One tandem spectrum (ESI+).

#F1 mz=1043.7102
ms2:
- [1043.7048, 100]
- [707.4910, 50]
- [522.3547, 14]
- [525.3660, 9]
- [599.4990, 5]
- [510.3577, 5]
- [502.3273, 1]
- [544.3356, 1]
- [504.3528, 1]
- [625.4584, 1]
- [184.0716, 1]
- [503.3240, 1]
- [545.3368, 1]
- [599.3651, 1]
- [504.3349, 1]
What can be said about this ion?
Composition C52H105N2O14P2+; not identified further. Another ion of the same compound would help confirm this. RT 108 s.

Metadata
Run type: pooled QC
Method: QTOF positive mode
Data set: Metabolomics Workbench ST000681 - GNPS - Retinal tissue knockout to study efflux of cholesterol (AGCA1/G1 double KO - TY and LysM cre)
Tags: Metabolomics Workbench, ST000681, MS analysis
